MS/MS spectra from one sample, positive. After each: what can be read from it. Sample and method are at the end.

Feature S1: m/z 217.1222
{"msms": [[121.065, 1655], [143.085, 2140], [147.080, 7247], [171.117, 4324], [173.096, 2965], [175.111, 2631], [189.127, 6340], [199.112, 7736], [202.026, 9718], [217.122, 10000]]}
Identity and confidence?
Fragments with one fitting formula: 171.117 C13H15+, 143.085 C11H11+. Observed at 217 s.

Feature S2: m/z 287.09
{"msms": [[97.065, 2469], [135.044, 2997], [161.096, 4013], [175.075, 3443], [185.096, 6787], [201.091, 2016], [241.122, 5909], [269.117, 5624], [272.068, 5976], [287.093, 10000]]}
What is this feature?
Fragments with one fitting formula: 97.065 C6H9O+. Observed at 217 s.

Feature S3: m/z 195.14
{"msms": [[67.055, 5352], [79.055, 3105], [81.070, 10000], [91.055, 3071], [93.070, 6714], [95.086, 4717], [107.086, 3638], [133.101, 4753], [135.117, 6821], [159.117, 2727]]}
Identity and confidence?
Fragments with one fitting formula: 107.086 C8H11+, 95.086 C7H11+, 93.070 C7H9+, 91.055 C7H7+, 81.070 C6H9+, 79.055 C6H7+, 67.055 C5H7+. Observed at 218 s.

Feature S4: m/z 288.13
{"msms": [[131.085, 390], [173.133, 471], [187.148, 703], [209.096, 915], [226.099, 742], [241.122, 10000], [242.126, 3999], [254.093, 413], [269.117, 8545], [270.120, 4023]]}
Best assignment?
Reads as calcium adduct ion (CaC12H26NO2S+). Confidence 0.56. Observed at 219 s.

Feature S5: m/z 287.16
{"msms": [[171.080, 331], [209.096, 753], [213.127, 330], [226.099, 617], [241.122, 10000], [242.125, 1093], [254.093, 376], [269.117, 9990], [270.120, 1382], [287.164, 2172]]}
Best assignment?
Reads as calcium adduct ion (CaC13H29NOS+). Confidence 0.54. Observed at 219 s.

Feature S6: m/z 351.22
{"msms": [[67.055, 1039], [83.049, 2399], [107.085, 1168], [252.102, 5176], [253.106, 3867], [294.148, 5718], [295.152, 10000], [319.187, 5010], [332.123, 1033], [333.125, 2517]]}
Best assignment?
Fragments with one fitting formula: 107.085 C8H11+, 83.049 C5H7O+, 67.055 C5H7+. Observed at 220 s.

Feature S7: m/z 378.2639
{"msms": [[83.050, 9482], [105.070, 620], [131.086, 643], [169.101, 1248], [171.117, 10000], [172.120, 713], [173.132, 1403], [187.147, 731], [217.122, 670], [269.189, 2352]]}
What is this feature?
Fragments with one fitting formula: 173.132 C13H17+, 171.117 C13H15+, 169.101 C13H13+, 131.086 C10H11+, 105.070 C8H9+, 83.050 C5H7O+. Observed at 221 s.

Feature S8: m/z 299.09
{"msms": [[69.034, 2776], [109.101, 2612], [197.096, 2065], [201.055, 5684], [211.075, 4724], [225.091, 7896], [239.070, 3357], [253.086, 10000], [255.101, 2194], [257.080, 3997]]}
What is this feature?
Fragments with one fitting formula: 109.101 C8H13+, 69.034 C4H5O+. Observed at 222 s.

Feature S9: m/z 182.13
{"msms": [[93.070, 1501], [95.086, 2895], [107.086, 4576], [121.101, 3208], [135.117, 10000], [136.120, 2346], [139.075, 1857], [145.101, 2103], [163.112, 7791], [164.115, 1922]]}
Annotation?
Fragments with one fitting formula: 135.117 C10H15+, 107.086 C8H11+, 95.086 C7H11+, 93.070 C7H9+. Observed at 223 s.

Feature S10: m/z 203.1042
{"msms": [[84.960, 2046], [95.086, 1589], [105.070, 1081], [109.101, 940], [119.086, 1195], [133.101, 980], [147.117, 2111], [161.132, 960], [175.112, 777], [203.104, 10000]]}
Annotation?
Fragments with one fitting formula: 147.117 C11H15+, 133.101 C10H13+, 119.086 C9H11+, 109.101 C8H13+, 105.070 C8H9+, 95.086 C7H11+. Observed at 223 s.

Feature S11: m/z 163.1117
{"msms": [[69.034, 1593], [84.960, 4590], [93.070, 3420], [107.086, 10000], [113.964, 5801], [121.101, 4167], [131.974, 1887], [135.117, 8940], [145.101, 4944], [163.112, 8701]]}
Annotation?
Fragments with one fitting formula: 145.101 C11H13+, 135.117 C10H15+, 107.086 C8H11+, 93.070 C7H9+, 69.034 C4H5O+. Observed at 224 s.

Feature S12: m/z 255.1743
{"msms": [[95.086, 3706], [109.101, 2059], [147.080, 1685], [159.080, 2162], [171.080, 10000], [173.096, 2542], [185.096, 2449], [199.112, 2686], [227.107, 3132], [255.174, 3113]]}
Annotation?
Fragments with one fitting formula: 109.101 C8H13+, 95.086 C7H11+. Observed at 224 s.

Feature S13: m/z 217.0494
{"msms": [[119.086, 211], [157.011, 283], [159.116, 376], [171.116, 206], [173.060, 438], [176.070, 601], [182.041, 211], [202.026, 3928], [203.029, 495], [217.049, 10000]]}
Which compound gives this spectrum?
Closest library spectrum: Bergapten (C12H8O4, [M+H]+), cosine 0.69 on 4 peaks; too weak to name it. Observed at 224 s.

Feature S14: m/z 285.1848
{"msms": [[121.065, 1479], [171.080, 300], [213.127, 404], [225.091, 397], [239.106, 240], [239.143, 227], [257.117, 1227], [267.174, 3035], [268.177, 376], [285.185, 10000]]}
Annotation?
No confident match or formula. Observed at 224 s.

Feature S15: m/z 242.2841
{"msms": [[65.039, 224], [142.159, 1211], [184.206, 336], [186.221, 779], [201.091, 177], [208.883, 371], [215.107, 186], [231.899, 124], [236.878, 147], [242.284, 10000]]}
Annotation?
Fragments with one fitting formula: 142.159 C9H20N+. Observed at 225 s.

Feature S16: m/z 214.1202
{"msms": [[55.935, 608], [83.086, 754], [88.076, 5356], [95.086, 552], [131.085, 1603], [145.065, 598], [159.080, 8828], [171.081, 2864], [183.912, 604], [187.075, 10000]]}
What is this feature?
Fragments with one fitting formula: 131.085 C10H11+, 95.086 C7H11+, 88.076 C4H10NO+, 83.086 C6H11+. Observed at 225 s.

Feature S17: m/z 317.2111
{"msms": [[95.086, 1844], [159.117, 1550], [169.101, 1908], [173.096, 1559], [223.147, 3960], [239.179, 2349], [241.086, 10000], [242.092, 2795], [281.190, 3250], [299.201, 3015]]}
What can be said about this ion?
Fragments with one fitting formula: 169.101 C13H13+, 159.117 C12H15+, 95.086 C7H11+. Observed at 225 s.

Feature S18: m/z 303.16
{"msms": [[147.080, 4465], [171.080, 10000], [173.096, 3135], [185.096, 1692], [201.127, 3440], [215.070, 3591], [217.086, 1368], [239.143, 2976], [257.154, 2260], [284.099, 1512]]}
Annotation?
No annotation. Observed at 227 s.

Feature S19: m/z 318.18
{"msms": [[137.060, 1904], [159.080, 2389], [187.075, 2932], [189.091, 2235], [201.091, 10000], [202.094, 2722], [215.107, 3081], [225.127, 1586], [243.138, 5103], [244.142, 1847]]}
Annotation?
Reads as calcium adduct ion (CaC11H31N2O4Na+). Confidence 0.50. Observed at 227 s.

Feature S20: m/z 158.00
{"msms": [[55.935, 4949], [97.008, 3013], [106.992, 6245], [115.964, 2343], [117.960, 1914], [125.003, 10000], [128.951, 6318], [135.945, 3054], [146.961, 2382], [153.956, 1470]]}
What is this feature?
Reads as inorganic or metal-containing ion. Confidence 0.80. Observed at 229 s.

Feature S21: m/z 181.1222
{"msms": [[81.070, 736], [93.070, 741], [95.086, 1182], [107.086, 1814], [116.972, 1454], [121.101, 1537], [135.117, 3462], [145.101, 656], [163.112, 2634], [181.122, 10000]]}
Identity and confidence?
Fragments with one fitting formula: 135.117 C10H15+, 107.086 C8H11+, 95.086 C7H11+, 93.070 C7H9+, 81.070 C6H9+. Observed at 229 s.

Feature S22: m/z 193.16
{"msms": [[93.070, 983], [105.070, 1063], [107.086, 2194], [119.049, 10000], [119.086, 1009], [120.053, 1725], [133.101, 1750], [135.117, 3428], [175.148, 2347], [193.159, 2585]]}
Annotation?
Fragments with one fitting formula: 135.117 C10H15+, 133.101 C10H13+, 119.086 C9H11+, 107.086 C8H11+, 105.070 C8H9+, 93.070 C7H9+. Observed at 229 s.

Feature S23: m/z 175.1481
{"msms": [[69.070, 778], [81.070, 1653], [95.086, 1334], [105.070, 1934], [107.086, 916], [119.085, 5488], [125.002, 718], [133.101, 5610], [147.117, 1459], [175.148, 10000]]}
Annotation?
Fragments with one fitting formula: 147.117 C11H15+, 133.101 C10H13+, 119.085 C9H11+, 107.086 C8H11+, 105.070 C8H9+, 95.086 C7H11+, 81.070 C6H9+, 69.070 C5H9+. Observed at 229 s.

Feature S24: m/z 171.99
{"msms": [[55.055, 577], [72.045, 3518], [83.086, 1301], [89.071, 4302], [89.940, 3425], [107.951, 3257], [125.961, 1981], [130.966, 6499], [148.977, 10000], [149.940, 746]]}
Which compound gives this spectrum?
Reads as inorganic or metal-containing ion. Confidence 0.80. Observed at 230 s.

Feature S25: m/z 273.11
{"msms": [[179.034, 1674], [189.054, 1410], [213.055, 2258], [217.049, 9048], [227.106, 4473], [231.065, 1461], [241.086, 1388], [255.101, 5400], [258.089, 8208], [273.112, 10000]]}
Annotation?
Unknown. Observed at 231 s.

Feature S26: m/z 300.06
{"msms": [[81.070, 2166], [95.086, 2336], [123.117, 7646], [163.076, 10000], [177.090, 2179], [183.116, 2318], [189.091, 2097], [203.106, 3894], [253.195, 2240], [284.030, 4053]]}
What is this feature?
Fragments with one fitting formula: 95.086 C7H11+, 81.070 C6H9+. Observed at 233 s.

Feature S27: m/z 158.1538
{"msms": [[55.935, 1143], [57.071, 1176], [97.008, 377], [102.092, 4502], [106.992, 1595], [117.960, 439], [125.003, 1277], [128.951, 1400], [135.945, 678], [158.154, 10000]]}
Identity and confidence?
Fragments with one fitting formula: 102.092 C5H12NO+, 57.071 C4H9+. Observed at 235 s.

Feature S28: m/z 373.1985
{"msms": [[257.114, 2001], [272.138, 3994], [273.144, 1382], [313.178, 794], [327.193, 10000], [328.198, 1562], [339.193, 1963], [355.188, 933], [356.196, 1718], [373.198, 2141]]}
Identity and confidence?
No annotation. Observed at 235 s.

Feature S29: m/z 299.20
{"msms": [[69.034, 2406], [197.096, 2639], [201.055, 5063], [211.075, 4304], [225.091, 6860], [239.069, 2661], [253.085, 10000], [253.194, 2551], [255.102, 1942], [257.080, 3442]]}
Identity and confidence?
Fragments with one fitting formula: 69.034 C4H5O+. Observed at 236 s.

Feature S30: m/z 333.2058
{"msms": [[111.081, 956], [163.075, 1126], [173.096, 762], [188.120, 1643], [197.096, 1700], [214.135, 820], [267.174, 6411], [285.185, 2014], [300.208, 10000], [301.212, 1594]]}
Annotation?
No confident match or formula. Observed at 236 s.

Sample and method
Organism: Euphorbiaceae
MS platform: Q-Exactive Plus
Preparation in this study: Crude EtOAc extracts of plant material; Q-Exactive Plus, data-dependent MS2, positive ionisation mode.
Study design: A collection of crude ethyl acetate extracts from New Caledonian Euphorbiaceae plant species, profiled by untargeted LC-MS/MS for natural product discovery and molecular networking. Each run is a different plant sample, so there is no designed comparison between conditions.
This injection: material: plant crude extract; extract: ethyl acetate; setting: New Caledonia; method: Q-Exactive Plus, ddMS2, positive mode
Data set: New Caledonian Euphorbiaceae part1
MassIVE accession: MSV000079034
